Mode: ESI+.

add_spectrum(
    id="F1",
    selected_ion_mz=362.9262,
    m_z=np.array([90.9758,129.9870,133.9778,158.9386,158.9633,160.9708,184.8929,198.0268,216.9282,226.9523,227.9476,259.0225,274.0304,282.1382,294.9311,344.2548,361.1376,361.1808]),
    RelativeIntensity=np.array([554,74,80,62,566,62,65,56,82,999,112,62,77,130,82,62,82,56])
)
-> Likely inorganic or metal-containing ion. Confidence 0.80. It comes off at 866 s.

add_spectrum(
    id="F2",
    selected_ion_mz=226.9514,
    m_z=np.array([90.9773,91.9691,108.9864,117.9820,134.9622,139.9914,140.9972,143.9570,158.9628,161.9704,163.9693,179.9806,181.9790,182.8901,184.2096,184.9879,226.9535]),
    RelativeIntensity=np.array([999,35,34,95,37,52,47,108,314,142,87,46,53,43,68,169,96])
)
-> Likely inorganic or metal-containing ion. Confidence 0.80. It comes off at 849 s.

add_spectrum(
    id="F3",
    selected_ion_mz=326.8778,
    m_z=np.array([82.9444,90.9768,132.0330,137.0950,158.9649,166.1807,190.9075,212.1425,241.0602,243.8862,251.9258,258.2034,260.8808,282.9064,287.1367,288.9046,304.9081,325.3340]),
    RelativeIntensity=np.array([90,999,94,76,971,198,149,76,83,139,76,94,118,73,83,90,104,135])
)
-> Likely inorganic or metal-containing ion. A better scan would help confirm this. Confidence 0.78. It comes off at 869 s.

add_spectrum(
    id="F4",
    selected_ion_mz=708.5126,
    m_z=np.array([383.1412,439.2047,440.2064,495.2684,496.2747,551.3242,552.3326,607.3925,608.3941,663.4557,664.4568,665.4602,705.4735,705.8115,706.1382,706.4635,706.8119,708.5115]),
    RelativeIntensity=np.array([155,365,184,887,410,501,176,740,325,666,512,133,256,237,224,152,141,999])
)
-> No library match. Ranked ion formulas (unconfirmed): C37H75NO9P+ 0.13. Losses from the precursor: C2H7N to 663.4557. It comes off at 860 s.

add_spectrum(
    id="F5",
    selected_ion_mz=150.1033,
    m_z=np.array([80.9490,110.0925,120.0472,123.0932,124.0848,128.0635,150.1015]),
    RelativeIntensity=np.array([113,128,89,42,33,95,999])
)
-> Tentative composition C8H12N3+. A better scan would help confirm this. It comes off at 863 s.

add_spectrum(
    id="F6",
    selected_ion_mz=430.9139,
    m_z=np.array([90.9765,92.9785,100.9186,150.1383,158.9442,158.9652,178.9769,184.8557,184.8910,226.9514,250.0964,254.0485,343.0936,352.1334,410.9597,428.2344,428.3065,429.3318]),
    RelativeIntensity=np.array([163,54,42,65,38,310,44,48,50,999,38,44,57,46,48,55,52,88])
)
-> Likely inorganic or metal-containing ion. Confidence 0.80. It comes off at 866 s.

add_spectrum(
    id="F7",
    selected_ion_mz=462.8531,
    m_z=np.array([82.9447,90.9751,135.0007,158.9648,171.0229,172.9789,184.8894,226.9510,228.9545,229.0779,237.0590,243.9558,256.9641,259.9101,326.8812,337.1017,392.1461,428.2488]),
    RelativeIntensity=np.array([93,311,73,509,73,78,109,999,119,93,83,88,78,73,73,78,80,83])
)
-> Likely inorganic or metal-containing ion. A better scan would help confirm this. Confidence 0.70. It comes off at 848 s.

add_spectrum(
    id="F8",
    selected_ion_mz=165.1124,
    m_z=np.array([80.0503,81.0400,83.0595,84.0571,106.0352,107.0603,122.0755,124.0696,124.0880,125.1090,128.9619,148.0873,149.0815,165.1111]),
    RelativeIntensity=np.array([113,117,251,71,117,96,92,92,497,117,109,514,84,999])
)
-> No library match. Ranked ion formulas (unconfirmed): C8H13N4+ 0.95. Under C8H13N4+: fragments: 149.0815 C7H9N4+, 148.0873 C8H10N3+, 124.0880 C6H10N3+, 107.0603 C6H7N2+, 83.0595 C4H7N2+, 80.0503 C5H6N+. It comes off at 861 s.

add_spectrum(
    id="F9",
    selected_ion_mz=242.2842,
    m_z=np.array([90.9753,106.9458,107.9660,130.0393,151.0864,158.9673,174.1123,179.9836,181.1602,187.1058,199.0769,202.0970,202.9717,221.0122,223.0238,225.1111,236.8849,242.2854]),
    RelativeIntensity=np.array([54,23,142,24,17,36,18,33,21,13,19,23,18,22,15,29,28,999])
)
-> Tentative composition C16H36N+. It comes off at 864 s.

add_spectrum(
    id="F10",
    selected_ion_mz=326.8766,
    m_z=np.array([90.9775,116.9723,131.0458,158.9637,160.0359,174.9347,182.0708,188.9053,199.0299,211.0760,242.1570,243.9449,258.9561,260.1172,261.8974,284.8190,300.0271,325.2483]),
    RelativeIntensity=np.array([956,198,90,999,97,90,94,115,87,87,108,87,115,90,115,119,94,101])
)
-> Likely inorganic or metal-containing ion. A better scan would help confirm this. Confidence 0.78. It comes off at 866 s.

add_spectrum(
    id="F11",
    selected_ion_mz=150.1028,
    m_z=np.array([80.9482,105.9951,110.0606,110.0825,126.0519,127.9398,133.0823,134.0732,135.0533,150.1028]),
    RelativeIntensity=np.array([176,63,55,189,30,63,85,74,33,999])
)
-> Tentative composition C8H12N3+. A better scan would help confirm this. It comes off at 862 s.

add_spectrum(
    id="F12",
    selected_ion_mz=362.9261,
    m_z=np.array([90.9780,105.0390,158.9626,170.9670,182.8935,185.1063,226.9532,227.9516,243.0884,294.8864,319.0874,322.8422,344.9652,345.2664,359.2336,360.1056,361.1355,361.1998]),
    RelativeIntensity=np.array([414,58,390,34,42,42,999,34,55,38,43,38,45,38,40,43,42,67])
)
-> Likely inorganic or metal-containing ion. Confidence 0.80. It comes off at 868 s.

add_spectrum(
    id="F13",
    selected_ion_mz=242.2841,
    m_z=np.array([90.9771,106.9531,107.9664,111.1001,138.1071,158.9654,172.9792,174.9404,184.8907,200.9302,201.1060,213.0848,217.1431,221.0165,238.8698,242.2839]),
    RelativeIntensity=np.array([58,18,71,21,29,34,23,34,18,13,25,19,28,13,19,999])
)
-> Tentative composition C16H36N+. It comes off at 866 s.

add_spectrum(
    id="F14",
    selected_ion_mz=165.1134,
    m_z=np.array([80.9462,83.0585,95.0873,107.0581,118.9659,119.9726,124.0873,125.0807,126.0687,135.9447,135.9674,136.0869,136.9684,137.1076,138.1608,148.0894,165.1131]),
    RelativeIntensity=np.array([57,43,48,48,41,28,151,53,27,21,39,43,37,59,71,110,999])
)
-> Tentative composition C8H13N4+. It comes off at 869 s.

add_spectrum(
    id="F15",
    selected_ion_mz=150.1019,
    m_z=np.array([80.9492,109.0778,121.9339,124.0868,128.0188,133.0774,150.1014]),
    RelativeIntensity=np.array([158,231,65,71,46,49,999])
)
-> Composition C8H12N3+; not identified further. A better scan would help confirm this. It comes off at 865 s.

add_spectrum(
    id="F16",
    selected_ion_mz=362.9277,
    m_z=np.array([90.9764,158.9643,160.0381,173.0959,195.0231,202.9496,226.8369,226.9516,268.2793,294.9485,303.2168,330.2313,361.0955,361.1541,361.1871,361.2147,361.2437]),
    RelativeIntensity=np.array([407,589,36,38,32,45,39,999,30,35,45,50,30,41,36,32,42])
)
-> Likely inorganic or metal-containing ion. Confidence 0.80. It comes off at 869 s.

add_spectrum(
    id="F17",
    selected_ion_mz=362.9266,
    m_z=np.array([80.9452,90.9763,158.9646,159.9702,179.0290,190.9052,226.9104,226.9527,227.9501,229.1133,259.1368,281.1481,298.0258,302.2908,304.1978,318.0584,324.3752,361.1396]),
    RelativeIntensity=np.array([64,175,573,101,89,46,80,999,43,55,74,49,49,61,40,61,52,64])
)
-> Likely inorganic or metal-containing ion. Confidence 0.80. It comes off at 850 s.

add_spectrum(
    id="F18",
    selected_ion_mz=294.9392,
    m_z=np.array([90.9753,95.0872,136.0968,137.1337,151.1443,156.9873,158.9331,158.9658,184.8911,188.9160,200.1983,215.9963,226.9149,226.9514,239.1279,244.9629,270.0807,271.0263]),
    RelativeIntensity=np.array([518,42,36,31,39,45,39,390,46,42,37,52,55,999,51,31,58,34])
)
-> Likely salt cluster ion: C4O4F6Na3+. Confidence 0.97. It comes off at 870 s.

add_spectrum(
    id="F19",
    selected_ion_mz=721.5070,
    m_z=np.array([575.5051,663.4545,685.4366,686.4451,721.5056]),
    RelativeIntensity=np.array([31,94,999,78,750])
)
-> Tentative composition C44H70N2O4P+. Another ion of the same compound would help confirm this. Some main peaks are unassigned, so the spectrum may be mixed. It comes off at 859 s.

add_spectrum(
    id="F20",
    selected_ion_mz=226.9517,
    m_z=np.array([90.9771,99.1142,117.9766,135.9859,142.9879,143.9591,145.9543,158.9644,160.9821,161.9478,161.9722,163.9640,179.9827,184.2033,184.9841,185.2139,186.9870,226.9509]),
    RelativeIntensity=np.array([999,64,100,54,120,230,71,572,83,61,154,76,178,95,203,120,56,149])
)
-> Likely inorganic or metal-containing ion. A better scan would help confirm this. Confidence 0.78. It comes off at 850 s.

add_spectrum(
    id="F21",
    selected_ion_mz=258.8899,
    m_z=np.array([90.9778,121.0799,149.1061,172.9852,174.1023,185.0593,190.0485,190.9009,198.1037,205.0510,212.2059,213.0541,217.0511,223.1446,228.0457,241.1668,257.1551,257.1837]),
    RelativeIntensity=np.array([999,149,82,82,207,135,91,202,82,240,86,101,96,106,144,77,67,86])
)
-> Likely inorganic or metal-containing ion. A better scan would help confirm this. Confidence 0.72. It comes off at 861 s.

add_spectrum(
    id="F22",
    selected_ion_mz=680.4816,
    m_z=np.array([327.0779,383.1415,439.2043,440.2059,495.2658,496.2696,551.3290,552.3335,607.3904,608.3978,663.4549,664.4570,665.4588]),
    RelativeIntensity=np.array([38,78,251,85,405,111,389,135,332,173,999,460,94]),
    annotation=["","C22H24O4P+","C26H32O4P+","","C30H40O4P+ (C12H27N lost)","","C34H48O4P+ (C8H19N lost)","","C38H56O4P+ (C4H11N lost)","","C42H64O4P+ (NH3 lost)","",""]
)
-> Likely Tris(2,4-di-tert-butylphenyl)phosphate, CC(C)(C)c1ccc(OP(=O)(Oc2ccc(C(C)(C)C)cc2C(C)(C)C)Oc2ccc(C(C)(C)C)cc2C(C)(C)C)c(C(C)(C)C)c1 (C42H63O4P, [M+NH4]+). Likely class: Organic phosphoric acids and derivatives. Confidence 0.79. It comes off at 859 s.
Chance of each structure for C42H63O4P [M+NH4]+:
  Tris(2,4-di-tert-butylphenyl)phosphate, CC(C)(C)c1ccc(OP(=O)(Oc2ccc(C(C)(C)C)cc2C(C)(C)C)Oc2ccc(C(C)(C)C)cc2C(C)(C)C)c(C(C)(C)C)c1 (79%)
  not listed (21%)

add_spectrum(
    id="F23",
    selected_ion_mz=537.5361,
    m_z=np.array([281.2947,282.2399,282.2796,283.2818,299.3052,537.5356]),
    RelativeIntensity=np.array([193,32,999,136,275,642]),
    annotation=["C18H37N2+","","C18H36NO+","","C18H39N2O+","C34H69N2O2+ precursor"]
)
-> [M+H]+ of C34H68N2O2; a weak lead is N-[2-(hexadecanoylamino)ethyl]hexadecanamide, CCCCCCCCCCCCCCCC(=O)NCCNC(=O)CCCCCCCCCCCCCCC or something close to it. Likely class: Fatty Acyls. Confidence 0.67. It comes off at 854 s.
Chance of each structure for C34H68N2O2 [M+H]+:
  N-[2-(hexadecanoylamino)ethyl]hexadecanamide, CCCCCCCCCCCCCCCC(=O)NCCNC(=O)CCCCCCCCCCCCCCC (67%)
  not listed (33%)

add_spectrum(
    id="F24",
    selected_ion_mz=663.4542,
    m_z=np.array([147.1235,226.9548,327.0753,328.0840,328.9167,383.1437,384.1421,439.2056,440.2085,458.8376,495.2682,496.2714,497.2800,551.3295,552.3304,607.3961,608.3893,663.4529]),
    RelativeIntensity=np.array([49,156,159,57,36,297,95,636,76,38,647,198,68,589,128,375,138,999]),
    annotation=["","","C18H16O4P+","","","","","C26H32O4P+","","","C30H40O4P+ (C12H24 lost)","","C30H42O4P+ (C12H22 lost)","C34H48O4P+ (C8H16 lost)","","","","C42H64O4P+ precursor"]
)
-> Likely Tris(2,4-di-tert-butylphenyl)phosphate, CC(C)(C)c1ccc(OP(=O)(Oc2ccc(C(C)(C)C)cc2C(C)(C)C)Oc2ccc(C(C)(C)C)cc2C(C)(C)C)c(C(C)(C)C)c1 (C42H63O4P, [M+H]+). Likely class: Organic phosphoric acids and derivatives. Confidence 0.81. It comes off at 858 s.
Chance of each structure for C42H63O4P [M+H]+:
  Tris(2,4-di-tert-butylphenyl)phosphate, CC(C)(C)c1ccc(OP(=O)(Oc2ccc(C(C)(C)C)cc2C(C)(C)C)Oc2ccc(C(C)(C)C)cc2C(C)(C)C)c(C(C)(C)C)c1 (81%)
  not listed (19%)

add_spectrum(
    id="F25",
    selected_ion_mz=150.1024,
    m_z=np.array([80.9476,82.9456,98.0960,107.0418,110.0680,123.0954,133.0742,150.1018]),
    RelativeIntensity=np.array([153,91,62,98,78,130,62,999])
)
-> Tentative composition C8H12N3+. A better scan would help confirm this. It comes off at 851 s.

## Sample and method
Species: Citrus sinensis
Instrument: maXis 4G
Preparation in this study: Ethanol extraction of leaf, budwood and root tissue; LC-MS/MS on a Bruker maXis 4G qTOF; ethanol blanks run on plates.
Genotype: rootstock Swingle
Strain: Valencia scion
Extract: ethanol
Setting: orchard grove
Material: Leaf
Disease rating: 2.5
Title: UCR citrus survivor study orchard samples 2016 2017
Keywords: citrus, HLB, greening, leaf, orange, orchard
